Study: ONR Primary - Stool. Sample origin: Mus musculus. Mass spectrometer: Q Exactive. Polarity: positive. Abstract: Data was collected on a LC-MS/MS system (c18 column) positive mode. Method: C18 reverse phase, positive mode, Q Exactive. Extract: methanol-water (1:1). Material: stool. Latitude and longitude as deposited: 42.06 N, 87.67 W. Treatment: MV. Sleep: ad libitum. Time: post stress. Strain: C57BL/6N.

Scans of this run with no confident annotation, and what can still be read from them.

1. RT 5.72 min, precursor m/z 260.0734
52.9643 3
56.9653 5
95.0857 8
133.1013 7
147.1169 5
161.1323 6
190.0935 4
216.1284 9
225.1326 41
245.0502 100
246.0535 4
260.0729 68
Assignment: Best ion formula, uncertain: C14H14NO2S+.
Assigned peaks: m/z 245.0502 C13H11NO2S+• | m/z 260.0729 C14H14NO2S+ precursor

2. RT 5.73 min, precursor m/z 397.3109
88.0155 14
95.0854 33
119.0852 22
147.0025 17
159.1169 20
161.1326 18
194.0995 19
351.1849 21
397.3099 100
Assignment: Best ion formula, uncertain: C27H41O2+. This scan alone may not settle the call.
Candidates, with the chance of each: 8% Calcitetrol, C=C1C(=CC=C2CCCC3(C)C2CCC3C(C)CCC(O)C(C)(C)O)CC(O)CC1O as [M+H-2H2O]+ | 7% C=C(C)C(=O)CCC(C)C1CCC2C3=CC=C4CC(O)CCC4(C)C3CCC21C as [M+H]+ | 7% C=C1CCC(O)CC1=CC=C1CCCC2(C)C1CCC2C(C)C=CC=C(C)CO as [M+H]+ | 6% C=C1C(=CC=C2CCCC3(C)C2CCC3C(C)CC#CC(C)(C)O)CCCC1O as [M+H]+ | 4% 20S,23,24-trihydroxycholecalciferol, C=C1CCC(O)CC1=CC=C1CCCC2(C)C1CCC2C(C)(O)CC(O)C(O)C(C)C as [M+H-2H2O]+ | 68% none of these
Assigned peaks: m/z 95.0854 C7H11+ | m/z 119.0852 C9H11+ | m/z 159.1169 C12H15+ | m/z 161.1326 C12H17+ | m/z 397.3099 C27H41O2+ precursor

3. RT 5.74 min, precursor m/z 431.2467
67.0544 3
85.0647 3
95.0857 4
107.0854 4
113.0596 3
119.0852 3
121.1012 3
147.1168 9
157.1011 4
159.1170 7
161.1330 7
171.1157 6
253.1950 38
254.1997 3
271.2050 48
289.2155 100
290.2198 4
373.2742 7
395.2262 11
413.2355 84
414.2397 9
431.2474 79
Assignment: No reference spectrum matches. Tentative formulas, best first: C23H35N4O2S+ (score 0.17, explains 79%). Mass differences fit H2O to 413.2355, 2 H2O to 395.2262. Low-mass fragments fit 159.1170 C12H15+, 147.1168 C11H15+.

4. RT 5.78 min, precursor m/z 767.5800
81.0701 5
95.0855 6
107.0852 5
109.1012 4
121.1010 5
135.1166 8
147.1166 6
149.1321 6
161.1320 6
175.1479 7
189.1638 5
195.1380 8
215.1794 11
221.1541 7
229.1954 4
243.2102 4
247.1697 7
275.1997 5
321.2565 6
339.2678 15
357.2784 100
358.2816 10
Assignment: Tentatively CC(CCC(=O)OC1CCC2(C)C(CCC3C2CC(O)C2(C)C(C(C)CCC(=O)O)CCC32)C1)C1CCC2C3CCC4CC(O)CCC4(C)C3CC(O)C12C or a related isomer (C48H78O7, [M+H]+).
Assigned peaks: m/z 81.0701 C6H9+ | m/z 95.0855 C7H11+ | m/z 107.0852 C8H11+ | m/z 109.1012 C8H13+ | m/z 121.1010 C9H13+ | m/z 135.1166 C10H15+ | m/z 147.1166 C11H15+ | m/z 149.1321 C11H17+ | m/z 161.1320 C12H17+ | m/z 175.1479 C13H19+ | m/z 189.1638 C14H21+ | m/z 195.1380 C12H19O2+ | m/z 215.1794 C16H23+ | m/z 221.1541 C14H21O2+ | m/z 229.1954 C17H25+ | m/z 243.2102 C18H27+ | m/z 247.1697 C16H23O2+ | m/z 275.1997 C18H27O2+ | m/z 321.2565 C24H33+ | m/z 339.2678 C24H35O+ | m/z 357.2784 C24H37O2+

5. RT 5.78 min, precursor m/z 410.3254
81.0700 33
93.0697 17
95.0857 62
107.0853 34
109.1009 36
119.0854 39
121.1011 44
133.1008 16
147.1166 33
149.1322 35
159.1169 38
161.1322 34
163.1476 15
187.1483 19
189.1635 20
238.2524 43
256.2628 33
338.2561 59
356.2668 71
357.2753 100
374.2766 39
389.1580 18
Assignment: Ion formula C24H44NO4+; adduct and structure open.
Assigned peaks: m/z 81.0700 C6H9+ | m/z 93.0697 C7H9+ | m/z 95.0857 C7H11+ | m/z 107.0853 C8H11+ | m/z 109.1009 C8H13+ | m/z 119.0854 C9H11+ | m/z 121.1011 C9H13+ | m/z 133.1008 C10H13+ | m/z 147.1166 C11H15+ | m/z 149.1322 C11H17+ | m/z 159.1169 C12H15+ | m/z 161.1322 C12H17+ | m/z 163.1476 C12H19+ | m/z 187.1483 C14H19+ | m/z 189.1635 C14H21+ | m/z 238.2524 C16H32N+ | m/z 256.2628 C16H34NO+

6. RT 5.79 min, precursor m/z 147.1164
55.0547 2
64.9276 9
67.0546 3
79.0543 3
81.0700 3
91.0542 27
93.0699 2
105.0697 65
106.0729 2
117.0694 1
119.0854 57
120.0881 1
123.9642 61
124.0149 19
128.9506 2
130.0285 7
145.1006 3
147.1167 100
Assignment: Best ion formula, uncertain: C11H15+.
Assigned peaks: m/z 79.0543 C6H7+ loss of C5H8 | m/z 81.0700 C6H9+ loss of C5H6 | m/z 91.0542 C7H7+ loss of C4H8 | m/z 105.0697 C8H9+ loss of C3H6 | m/z 119.0854 C9H11+ loss of C2H4 | m/z 147.1167 C11H15+ precursor

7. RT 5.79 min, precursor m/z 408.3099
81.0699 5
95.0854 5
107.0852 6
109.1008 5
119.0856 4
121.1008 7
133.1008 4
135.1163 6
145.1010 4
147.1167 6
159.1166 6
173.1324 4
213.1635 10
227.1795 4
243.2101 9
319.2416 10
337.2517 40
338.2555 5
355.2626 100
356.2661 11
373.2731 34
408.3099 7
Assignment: Tentatively 7alpha-hydroxy-3-oxo-5beta-cholan-24-oate, CC(CCC(=O)O)C1CCC2C3C(O)CC4CC(=O)CCC4(C)C3CCC12C or a related isomer (C24H38O4, [M+NH4]+).
Candidates for C24H38O4 [M+NH4]+, with the chance of each: 30% Apocholic acid, CC(CCC(=O)O)C1CCC2=C3CCC4CC(O)CCC4(C)C3CC(O)C21C | 12% 7alpha-hydroxy-3-oxo-5beta-cholan-24-oate, CC(CCC(=O)O)C1CCC2C3C(O)CC4CC(=O)CCC4(C)C3CCC12C | 58% none of these
Assigned peaks: m/z 81.0699 C6H9+ | m/z 95.0854 C7H11+ | m/z 107.0852 C8H11+ | m/z 109.1008 C8H13+ | m/z 121.1008 C9H13+ | m/z 135.1163 C10H15+ | m/z 145.1010 C11H13+ | m/z 147.1167 C11H15+ | m/z 159.1166 C12H15+ | m/z 213.1635 C16H21+ | m/z 243.2101 C18H27+ | m/z 319.2416 C24H31+ loss of H11NO4 | m/z 337.2517 C24H33O+ loss of H9NO3 | m/z 355.2626 C24H35O2+ loss of 2 H2O + NH3 | m/z 373.2731 C24H37O3+ loss of H2O + NH3 | m/z 408.3099 C24H42NO4+ precursor

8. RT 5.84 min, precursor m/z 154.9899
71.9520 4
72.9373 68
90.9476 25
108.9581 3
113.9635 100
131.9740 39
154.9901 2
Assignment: Reads as inorganic or metal-containing ion.
